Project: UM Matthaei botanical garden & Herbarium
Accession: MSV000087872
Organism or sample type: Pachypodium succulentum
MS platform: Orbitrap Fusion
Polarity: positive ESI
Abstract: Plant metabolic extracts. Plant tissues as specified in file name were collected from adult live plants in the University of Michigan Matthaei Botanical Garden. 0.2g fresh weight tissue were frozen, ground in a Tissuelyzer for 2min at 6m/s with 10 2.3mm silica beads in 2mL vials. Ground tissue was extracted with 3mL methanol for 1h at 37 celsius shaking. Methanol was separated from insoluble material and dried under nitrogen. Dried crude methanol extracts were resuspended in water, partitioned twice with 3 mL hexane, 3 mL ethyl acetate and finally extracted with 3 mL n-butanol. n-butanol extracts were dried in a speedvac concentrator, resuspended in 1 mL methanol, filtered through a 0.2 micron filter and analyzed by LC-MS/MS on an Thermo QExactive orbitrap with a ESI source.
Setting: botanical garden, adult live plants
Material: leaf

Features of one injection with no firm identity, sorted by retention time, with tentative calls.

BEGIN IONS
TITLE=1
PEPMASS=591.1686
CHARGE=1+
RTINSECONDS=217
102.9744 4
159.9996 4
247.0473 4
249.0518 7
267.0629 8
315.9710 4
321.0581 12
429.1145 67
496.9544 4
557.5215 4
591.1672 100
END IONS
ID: Tentatively O=C(OCc1ccccc1)c1c(OC2OC(CO)C(O)C(O)C2O)cccc1OC1OC(CO)C(O)C(O)C1O or a related isomer (C26H32O14, [M+Na]+). Likely class: Organooxygen compounds.
Peaks: 591.1672 precursor; 429.1145 C20H22NaO9+; 321.0581 C13H14NaO8+; 267.0629 C14H12NaO4+; 249.0518 C14H10NaO3+
Ranked candidates for C26H32O14 [M+Na]+: O=C(OCc1ccccc1)c1c(OC2OC(CO)C(O)C(O)C2O)cccc1OC1OC(CO)C(O)C(O)C1O: 0.12; O=C(OCc1ccccc1)c1cccc(OC2OC(CO)C(O)C(O)C2O)c1OC1OC(CO)C(O)C(O)C1O: 0.11; other: 0.77

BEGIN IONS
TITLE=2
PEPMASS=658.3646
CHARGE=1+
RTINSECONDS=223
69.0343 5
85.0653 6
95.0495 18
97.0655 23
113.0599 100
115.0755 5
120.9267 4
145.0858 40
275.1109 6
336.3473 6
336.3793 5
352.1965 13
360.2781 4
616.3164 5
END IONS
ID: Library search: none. No formula scored well. Low-mass fragments fit 113.0599 C6H9O2+, 97.0655 C6H9O+, 95.0495 C6H7O+, 85.0653 C5H9O+, 69.0343 C4H5O+.

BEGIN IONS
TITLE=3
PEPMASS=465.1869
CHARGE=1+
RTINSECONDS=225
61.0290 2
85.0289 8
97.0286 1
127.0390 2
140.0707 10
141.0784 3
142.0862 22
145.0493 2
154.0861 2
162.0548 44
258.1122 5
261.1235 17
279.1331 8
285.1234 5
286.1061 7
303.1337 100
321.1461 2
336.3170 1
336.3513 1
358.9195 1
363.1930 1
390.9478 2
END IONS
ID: Likely formula C22H28N2O9 ([M+H]+, ion C22H29N2O9+). This scan alone may not settle the call.
Peaks: 303.1337 C16H19N2O4+; 285.1234 C16H17N2O3+; 279.1331 C14H19N2O4+; 261.1235 C14H17N2O3+; 258.1122 C15H16NO3+; 162.0548 C9H8NO2+; 142.0862 C7H12NO2+; 140.0707 C7H10NO2+; 85.0289 C4H5O2+

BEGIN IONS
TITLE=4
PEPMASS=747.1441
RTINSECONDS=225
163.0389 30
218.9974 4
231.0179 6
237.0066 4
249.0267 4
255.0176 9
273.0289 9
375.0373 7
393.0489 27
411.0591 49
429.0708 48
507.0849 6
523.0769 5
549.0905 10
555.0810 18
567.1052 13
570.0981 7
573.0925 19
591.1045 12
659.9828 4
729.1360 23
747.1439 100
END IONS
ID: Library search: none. Candidate ion formulas, none certain: C25H30F3N4O19+ (score 0.77, explains 97%); C22H39N2O22S2+ (score 0.22, explains 97%). Top candidate: [M+H]+ of C25H29F3N4O19. If C25H30F3N4O19+: assigned ions: 729.1360 C25H28F3N4O18+, 163.0389 C9H7O3+. Mass differences fit H2O to 729.1360.

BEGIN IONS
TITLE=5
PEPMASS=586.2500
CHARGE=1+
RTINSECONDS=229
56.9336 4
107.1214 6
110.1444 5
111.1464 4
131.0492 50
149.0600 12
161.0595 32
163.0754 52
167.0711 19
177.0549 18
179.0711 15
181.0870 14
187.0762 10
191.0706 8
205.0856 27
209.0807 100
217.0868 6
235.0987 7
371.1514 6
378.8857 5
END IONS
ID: Tentatively COc1cc(C=CCO)ccc1OC(CO)C(OC1OC(CO)C(O)C(O)C1O)c1cc(OC)c(O)c(OC)c1 or a related isomer (C27H36O13, [M+NH4]+).
Peaks: 217.0868 C13H13O3+; 209.0807 C11H13O4+; 205.0856 C12H13O3+; 191.0706 C11H11O3+; 187.0762 C12H11O2+; 181.0870 C10H13O3+; 179.0711 C10H11O3+; 177.0549 C10H9O3+; 167.0711 C9H11O3+; 163.0754 C10H11O2+; 161.0595 C10H9O2+; 149.0600 C9H9O2+; 131.0492 C9H7O+
Ranked candidates for C27H36O13 [M+NH4]+: COc1cc(C=CCO)ccc1OC(CO)C(OC1OC(CO)C(O)C(O)C1O)c1cc(OC)c(O)c(OC)c1: 0.15; COc1cc(C=CCO)ccc1OC(CO)C(O)c1cc(OC)c(OC2OC(CO)C(O)C(O)C2O)c(OC)c1: 0.07; Guaiacylglycerol beta-sinapyl ether 7-O-glucoside, COc1cc(C(OC2OC(CO)C(O)C(O)C2O)C(CO)Oc2c(OC)cc(C=CCO)cc2OC)ccc1O: 0.04; Citrusin B, COc1cc(C(O)C(CO)Oc2c(OC)cc(C=CCO)cc2OC)ccc1OC1OC(CO)C(O)C(O)C1O: 0.03; other: 0.71

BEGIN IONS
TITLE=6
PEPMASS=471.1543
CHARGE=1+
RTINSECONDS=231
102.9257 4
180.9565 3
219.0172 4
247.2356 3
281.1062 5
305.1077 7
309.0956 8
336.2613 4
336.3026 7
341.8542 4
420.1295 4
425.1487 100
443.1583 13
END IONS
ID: Likely formula C19H26N4O8S ([M+H]+, ion C19H27N4O8S+). Likely class: Carboxylic acids and derivatives. This scan alone may not settle the call.
Peaks: 443.1583 C18H27N4O7S+ loss of CO; 425.1487 C18H25N4O6S+ loss of CH2O2; 305.1077 C14H17N4O2S+; 219.0172 C4H11O8S+
Ranked candidates for C19H26N4O8S [M+H]+: NC(CCC(=O)NC(CSC(=O)NCCc1ccc(O)cc1)C(=O)NCC(=O)O)C(=O)O (in silico): 0.13; other: 0.87

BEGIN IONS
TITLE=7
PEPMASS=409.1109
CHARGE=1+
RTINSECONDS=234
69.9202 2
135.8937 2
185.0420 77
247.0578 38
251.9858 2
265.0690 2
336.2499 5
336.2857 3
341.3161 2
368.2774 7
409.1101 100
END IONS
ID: Tentatively Sinapoylhexoside, COc1cc(C=CC(=O)OC2OC(CO)C(O)C(O)C2O)cc(OC)c1O or a related isomer (C17H22O10, [M+Na]+).
Peaks: 409.1101 precursor; 247.0578 C11H12NaO5+; 185.0420 C6H10NaO5+
Ranked candidates for C17H22O10 [M+Na]+: Sinapoylhexoside, COc1cc(C=CC(=O)OC2OC(CO)C(O)C(O)C2O)cc(OC)c1O: 0.12; Sinapic acid O-glucoside, COc1cc(C=CC(=O)O)cc(OC)c1OC1OC(CO)C(O)C(O)C1O: 0.07; other: 0.81

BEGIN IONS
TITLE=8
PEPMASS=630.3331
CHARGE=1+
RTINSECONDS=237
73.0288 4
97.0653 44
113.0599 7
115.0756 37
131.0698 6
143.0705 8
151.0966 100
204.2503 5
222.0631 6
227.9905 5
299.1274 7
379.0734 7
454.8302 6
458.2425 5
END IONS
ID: Likely formula C27H48O15 ([M+NH4]+, ion C27H52NO15+). This scan alone may not settle the call.
Peaks: 379.0734 C10H19O15+; 299.1274 C18H19O4+; 151.0966 C6H15O4+; 143.0705 C7H11O3+; 131.0698 C6H11O3+; 115.0756 C6H11O2+; 113.0599 C6H9O2+; 97.0653 C6H9O+; 73.0288 C3H5O2+

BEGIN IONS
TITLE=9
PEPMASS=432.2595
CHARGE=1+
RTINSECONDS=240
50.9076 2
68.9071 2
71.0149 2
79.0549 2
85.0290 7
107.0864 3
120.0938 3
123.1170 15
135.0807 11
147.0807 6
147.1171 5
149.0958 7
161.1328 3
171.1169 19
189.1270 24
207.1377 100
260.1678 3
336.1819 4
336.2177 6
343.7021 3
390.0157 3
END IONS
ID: Likely formula C21H34O8 ([M+NH4]+, ion C21H38NO8+).
Peaks: 336.2177 C19H30NO4+ loss of C2H8O4; 336.1819 C18H26NO5+ loss of C3H12O3; 207.1377 C13H19O2+; 189.1270 C13H17O+; 171.1169 C13H15+; 149.0958 C10H13O+; 147.1171 C11H15+; 147.0807 C10H11O+; 135.0807 C9H11O+; 123.1170 C9H15+; 85.0290 C4H5O2+

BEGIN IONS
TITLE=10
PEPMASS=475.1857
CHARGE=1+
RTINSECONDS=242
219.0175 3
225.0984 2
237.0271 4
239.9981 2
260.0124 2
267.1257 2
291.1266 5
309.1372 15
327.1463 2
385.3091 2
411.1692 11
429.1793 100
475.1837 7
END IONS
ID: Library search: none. No formula scored well. Mass differences fit CH2O2 to 429.1793, CH2O2 + H2O to 411.1692.

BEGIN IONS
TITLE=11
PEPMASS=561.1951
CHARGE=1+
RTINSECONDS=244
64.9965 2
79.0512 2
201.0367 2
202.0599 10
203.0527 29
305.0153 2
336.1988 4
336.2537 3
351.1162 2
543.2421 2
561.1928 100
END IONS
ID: Tentatively COc1cc(C(OC2OC(CO)C(O)C(O)C2O)C(CO)Oc2ccc(C=CCO)cc2OC)ccc1O or a related isomer (C26H34O12, [M+Na]+).
Peaks: 561.1928 precursor; 305.0153 C10H9O11+; 203.0527 C6H12NaO6+; 202.0599 C10H11NaO3+•; 201.0367 C6H10NaO6+
Ranked candidates for C26H34O12 [M+Na]+: COc1cc(C(OC2OC(CO)C(O)C(O)C2O)C(CO)Oc2ccc(C=CCO)cc2OC)ccc1O: 0.13; other: 0.87

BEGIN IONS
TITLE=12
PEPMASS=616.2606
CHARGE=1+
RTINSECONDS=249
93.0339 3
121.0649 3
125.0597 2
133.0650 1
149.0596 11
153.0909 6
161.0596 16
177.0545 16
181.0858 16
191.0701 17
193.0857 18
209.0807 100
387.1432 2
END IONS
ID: Tentatively COc1cc(C=CCO)cc(OC)c1OC(CO)C(O)c1cc(OC)c(OC2OC(CO)C(O)C(O)C2O)c(OC)c1 or a related isomer (C28H38O14, [M+NH4]+).
Peaks: 209.0807 C11H13O4+; 193.0857 C11H13O3+; 191.0701 C11H11O3+; 181.0858 C10H13O3+; 177.0545 C10H9O3+; 161.0596 C10H9O2+; 153.0909 C9H13O2+; 149.0596 C9H9O2+
Ranked candidates for C28H38O14 [M+NH4]+: COc1cc(C=CCO)cc(OC)c1OC(CO)C(O)c1cc(OC)c(OC2OC(CO)C(O)C(O)C2O)c(OC)c1: 0.11; COc1cc(C(O)C(COC2OC(CO)C(O)C(O)C2O)Oc2c(OC)cc(C=CCO)cc2OC)cc(OC)c1O: 0.09; COc1cc(C(O)C(CO)Oc2c(OC)cc(C=CCOC3OC(CO)C(O)C(O)C3O)cc2OC)cc(OC)c1O: 0.04; COc1cc(C(O)C(COC2C(O)OC(CO)C(O)C2O)Oc2c(OC)cc(C=CCO)cc2OC)cc(OC)c1O: 0.03; other: 0.73

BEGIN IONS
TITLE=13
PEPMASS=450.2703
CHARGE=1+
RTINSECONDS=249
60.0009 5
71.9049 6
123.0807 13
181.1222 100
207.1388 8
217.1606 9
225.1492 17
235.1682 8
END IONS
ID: Tentative composition C21H40NO9+. This ion alone may not settle the call.
Peaks: 225.1492 C13H21O3+; 207.1388 C13H19O2+; 181.1222 C11H17O2+; 123.0807 C8H11O+

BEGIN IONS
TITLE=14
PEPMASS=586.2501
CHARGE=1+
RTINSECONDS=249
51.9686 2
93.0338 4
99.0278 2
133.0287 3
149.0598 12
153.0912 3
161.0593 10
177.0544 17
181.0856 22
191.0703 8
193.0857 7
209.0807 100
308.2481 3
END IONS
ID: Tentatively Citrusin B, COc1cc(C(O)C(CO)Oc2c(OC)cc(C=CCO)cc2OC)ccc1OC1OC(CO)C(O)C(O)C1O or a related isomer (C27H36O13, [M+NH4]+).
Peaks: 209.0807 C11H13O4+; 193.0857 C11H13O3+; 191.0703 C11H11O3+; 181.0856 C10H13O3+; 177.0544 C10H9O3+; 161.0593 C10H9O2+; 149.0598 C9H9O2+
Ranked candidates for C27H36O13 [M+NH4]+: Citrusin B, COc1cc(C(O)C(CO)Oc2c(OC)cc(C=CCO)cc2OC)ccc1OC1OC(CO)C(O)C(O)C1O: 0.30; Guaiacylglycerol beta-sinapyl ether 7-O-glucoside, COc1cc(C(OC2OC(CO)C(O)C(O)C2O)C(CO)Oc2c(OC)cc(C=CCO)cc2OC)ccc1O: 0.11; COc1cc(C(O)C(CO)Oc2c(OC)cc(C=CCOC3OC(CO)C(O)C(O)C3O)cc2OC)ccc1O: 0.03; other: 0.56

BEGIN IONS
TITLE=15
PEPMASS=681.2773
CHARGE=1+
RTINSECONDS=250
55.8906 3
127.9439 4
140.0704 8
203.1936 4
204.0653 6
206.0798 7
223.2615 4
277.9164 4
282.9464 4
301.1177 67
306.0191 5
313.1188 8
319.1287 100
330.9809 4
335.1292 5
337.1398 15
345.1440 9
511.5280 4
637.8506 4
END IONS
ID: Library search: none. Candidate ion formulas, none certain: C37H42N2NaO9+ (score 0.16, explains 73%).

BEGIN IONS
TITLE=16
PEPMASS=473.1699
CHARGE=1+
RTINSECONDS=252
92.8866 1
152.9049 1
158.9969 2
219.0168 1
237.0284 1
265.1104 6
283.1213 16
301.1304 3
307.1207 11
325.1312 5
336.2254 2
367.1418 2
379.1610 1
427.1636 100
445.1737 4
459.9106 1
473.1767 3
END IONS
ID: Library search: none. Candidate ion formulas, none certain: C19H29N4O8S+ (score 0.18, explains 87%). Mass differences fit CH2O2 to 427.1636.

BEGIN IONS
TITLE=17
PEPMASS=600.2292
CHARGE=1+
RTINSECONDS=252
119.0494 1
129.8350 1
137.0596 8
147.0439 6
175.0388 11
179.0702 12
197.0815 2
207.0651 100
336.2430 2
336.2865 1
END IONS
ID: Tentative composition C27H38NO14+. This scan alone may not settle the call.
Peaks: 207.0651 C11H11O4+; 179.0702 C10H11O3+; 175.0388 C10H7O3+; 147.0439 C9H7O2+; 137.0596 C8H9O2+

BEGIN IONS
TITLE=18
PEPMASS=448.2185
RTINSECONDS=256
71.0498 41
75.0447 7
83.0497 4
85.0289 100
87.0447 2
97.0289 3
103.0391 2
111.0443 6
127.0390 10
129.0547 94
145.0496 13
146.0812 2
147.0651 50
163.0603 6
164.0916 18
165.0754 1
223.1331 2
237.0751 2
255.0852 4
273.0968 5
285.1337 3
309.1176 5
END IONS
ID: Tentatively CC1OC(OC2C(O)C(CO)OC(OCCc3ccccc3)C2O)C(O)C(O)C1O or a related isomer (C20H30O10, [M+NH4]+). Likely class: Organooxygen compounds.
Peaks: 309.1176 C12H21O9+; 273.0968 C12H17O7+; 164.0916 C6H14NO4+; 163.0603 C6H11O5+; 147.0651 C6H11O4+; 145.0496 C6H9O4+; 129.0547 C6H9O3+; 127.0390 C6H7O3+; 111.0443 C6H7O2+; 85.0289 C4H5O2+; 75.0447 C3H7O2+; 71.0498 C4H7O+
Ranked candidates for C20H30O10 [M+NH4]+: 2-Phenylethyl D-rutinoside, CC1OC(OCC2OC(OCCc3ccccc3)C(O)C(O)C2O)C(O)C(O)C1O: 0.30; CC1OC(OC2C(O)C(CO)OC(OCCc3ccccc3)C2O)C(O)C(O)C1O: 0.05; CC1OC(OC2C(OCCc3ccccc3)OC(CO)C(O)C2O)C(O)C(O)C1O: 0.04; other: 0.61

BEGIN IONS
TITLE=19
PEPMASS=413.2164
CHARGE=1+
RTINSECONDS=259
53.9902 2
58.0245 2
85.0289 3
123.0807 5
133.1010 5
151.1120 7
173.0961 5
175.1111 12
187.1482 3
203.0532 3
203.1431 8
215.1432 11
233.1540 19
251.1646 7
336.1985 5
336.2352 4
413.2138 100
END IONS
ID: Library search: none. Candidate ion formulas, none certain: C21H33O8+ (score 0.72, explains 78%). Top candidate: [M+H]+ of C21H32O8. If C21H33O8+: main product ions: 251.1646 C15H23O3+, 233.1540 C15H21O2+, 215.1432 C15H19O+, 203.1431 C14H19O+, 187.1482 C14H19+, 175.1111 C12H15O+, 173.0961 C12H13O+, 151.1120 C10H15O+, 133.1010 C10H13+, 123.0807 C8H11O+, 85.0289 C4H5O2+. Mass differences fit C6H10O5 to 251.1646, C6H12O6 to 233.1540.

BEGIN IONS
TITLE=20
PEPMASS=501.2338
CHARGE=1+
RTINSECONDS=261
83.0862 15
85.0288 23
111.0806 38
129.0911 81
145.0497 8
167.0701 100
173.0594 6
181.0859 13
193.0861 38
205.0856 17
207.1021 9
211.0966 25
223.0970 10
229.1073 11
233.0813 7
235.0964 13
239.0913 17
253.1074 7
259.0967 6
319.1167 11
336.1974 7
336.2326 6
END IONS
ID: Likely formula C25H32N4O7 ([M+H]+, ion C25H33N4O7+). This scan alone may not settle the call.
Peaks: 336.2326 C23H30NO+; 336.1974 C22H26NO2+; 259.0967 C15H15O4+; 239.0913 C12H15O5+; 235.0964 C13H15O4+; 229.1073 C11H17O5+; 211.0966 C11H15O4+; 207.1021 C12H15O3+; 205.0856 C12H13O3+; 193.0861 C11H13O3+; 181.0859 C10H13O3+; 173.0594 C11H9O2+; 167.0701 C9H11O3+; 145.0497 C6H9O4+; 129.0911 C7H13O2+; 111.0806 C7H11O+; 85.0288 C4H5O2+; 83.0862 C6H11+
Ranked candidates for C25H32N4O7 [M+H]+: CC(O)C(N)C(=O)NC(Cc1ccccc1)C(=O)NC(Cc1ccccc1)C(=O)NC(CO)C(=O)O (in silico): 0.17; other: 0.83

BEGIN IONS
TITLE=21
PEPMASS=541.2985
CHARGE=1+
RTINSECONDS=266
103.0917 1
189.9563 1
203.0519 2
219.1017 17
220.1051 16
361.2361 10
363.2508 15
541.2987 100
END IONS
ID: Likely formula C26H46O10 ([M+Na]+, ion C26H46NaO10+). This scan alone may not settle the call.
Peaks: 541.2987 precursor; 363.2508 C20H36NaO4+; 361.2361 C20H34NaO4+; 219.1017 C13H15O3+; 203.0519 C6H12NaO6+

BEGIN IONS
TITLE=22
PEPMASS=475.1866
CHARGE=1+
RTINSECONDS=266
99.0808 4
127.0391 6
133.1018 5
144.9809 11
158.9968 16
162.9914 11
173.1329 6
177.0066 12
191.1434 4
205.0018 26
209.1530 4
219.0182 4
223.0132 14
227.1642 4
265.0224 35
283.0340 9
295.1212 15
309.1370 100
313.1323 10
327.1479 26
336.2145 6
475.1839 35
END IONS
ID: Tentative composition C27H27N2O6+. This scan alone may not settle the call.
Peaks: 475.1839 precursor; 327.1479 C22H19N2O+; 313.1323 C21H17N2O+; 309.1370 C19H19NO3+•; 295.1212 C18H17NO3+•; 191.1434 C13H19O+; 173.1329 C13H17+; 133.1018 C10H13+; 127.0391 C6H7O3+
